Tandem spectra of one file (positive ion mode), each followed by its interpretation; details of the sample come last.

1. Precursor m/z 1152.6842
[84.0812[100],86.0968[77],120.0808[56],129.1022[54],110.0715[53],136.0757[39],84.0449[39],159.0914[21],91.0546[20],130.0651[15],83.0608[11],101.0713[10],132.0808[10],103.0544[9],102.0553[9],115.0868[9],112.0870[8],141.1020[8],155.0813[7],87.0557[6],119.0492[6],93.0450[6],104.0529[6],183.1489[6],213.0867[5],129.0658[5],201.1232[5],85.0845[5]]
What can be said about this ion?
Fragments with one fitting formula: 120.0808 C8H10N+, 110.0715 C5H8N3+, 86.0968 C5H12N+, 84.0812 C5H10N+, 84.0449 C4H6NO+. Eluted at 2.5 min.

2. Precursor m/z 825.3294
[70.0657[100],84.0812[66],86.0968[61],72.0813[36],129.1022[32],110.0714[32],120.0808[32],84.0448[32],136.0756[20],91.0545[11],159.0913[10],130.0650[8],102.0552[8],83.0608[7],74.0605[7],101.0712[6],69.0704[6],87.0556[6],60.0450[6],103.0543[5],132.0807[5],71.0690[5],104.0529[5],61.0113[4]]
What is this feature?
Fragments with one fitting formula: 110.0714 C5H8N3+, 86.0968 C5H12N+, 84.0812 C5H10N+, 72.0813 C4H10N+, 70.0657 C4H8N+. Eluted at 2.5 min.

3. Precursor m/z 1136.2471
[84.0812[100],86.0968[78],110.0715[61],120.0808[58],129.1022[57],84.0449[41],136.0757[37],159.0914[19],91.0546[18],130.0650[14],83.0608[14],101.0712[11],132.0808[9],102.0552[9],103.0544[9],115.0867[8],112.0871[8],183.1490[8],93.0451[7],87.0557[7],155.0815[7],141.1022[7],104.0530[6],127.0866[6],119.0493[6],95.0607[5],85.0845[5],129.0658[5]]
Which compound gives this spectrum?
Fragments with one fitting formula: 120.0808 C8H10N+, 110.0715 C5H8N3+, 86.0968 C5H12N+, 84.0812 C5H10N+, 84.0449 C4H6NO+. Eluted at 2.5 min.

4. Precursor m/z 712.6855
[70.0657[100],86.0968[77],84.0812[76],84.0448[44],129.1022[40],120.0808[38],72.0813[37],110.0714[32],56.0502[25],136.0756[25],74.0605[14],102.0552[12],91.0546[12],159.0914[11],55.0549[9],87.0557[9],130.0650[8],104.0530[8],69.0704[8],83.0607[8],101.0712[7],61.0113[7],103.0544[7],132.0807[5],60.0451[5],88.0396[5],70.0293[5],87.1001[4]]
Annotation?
Fragments with one fitting formula: 120.0808 C8H10N+, 86.0968 C5H12N+, 84.0812 C5H10N+, 84.0448 C4H6NO+, 70.0657 C4H8N+. Eluted at 2.5 min.

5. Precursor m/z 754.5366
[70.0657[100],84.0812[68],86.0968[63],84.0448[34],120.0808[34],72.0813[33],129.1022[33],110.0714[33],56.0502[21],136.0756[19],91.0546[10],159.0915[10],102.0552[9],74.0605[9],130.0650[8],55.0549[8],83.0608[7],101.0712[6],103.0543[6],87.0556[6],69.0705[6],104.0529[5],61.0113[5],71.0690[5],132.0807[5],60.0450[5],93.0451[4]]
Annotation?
Fragments with one fitting formula: 120.0808 C8H10N+, 86.0968 C5H12N+, 84.0812 C5H10N+, 84.0448 C4H6NO+, 70.0657 C4H8N+. Eluted at 2.5 min.

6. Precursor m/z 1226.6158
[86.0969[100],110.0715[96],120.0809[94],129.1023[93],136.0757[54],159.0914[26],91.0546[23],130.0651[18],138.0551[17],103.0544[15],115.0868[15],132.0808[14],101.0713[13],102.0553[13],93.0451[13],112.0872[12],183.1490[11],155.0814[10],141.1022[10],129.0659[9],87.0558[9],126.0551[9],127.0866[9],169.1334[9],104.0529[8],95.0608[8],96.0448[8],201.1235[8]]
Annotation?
Fragments with one fitting formula: 159.0914 C10H11N2+, 120.0809 C8H10N+, 110.0715 C5H8N3+, 91.0546 C7H7+, 86.0969 C5H12N+. Eluted at 2.5 min.

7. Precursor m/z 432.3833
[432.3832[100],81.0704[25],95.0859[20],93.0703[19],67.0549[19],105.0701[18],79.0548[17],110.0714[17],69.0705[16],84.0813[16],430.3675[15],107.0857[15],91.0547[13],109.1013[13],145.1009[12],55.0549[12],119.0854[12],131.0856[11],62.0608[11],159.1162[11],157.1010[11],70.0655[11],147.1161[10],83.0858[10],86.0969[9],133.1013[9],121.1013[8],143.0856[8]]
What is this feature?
Main product ions: 95.0859 C7H11+, 93.0703 C7H9+, 81.0704 C6H9+, 67.0549 C5H7+. Tentative composition C28H50NO2+. Eluted at 2.6 min.

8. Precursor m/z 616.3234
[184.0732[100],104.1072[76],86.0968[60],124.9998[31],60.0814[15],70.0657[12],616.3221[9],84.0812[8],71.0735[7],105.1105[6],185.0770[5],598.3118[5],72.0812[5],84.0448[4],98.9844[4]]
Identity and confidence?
Fragments: 184.0732 C5H15NO4P+, 104.1072 C5H14NO+, 86.0968 C5H12N+. A weak lead: LPC 22:6;O3, C30H50NO10P, [M+H]+. Eluted at 2.6 min.

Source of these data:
Organism or sample type: Mus musculus
Acquired on: Q Exactive Plus
Health: acute Chagas disease
Treatment: infected, carnitine
Strain: C3H/HeJ
Method: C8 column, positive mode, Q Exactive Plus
Material: liver
Time: 17 days after infection
Study: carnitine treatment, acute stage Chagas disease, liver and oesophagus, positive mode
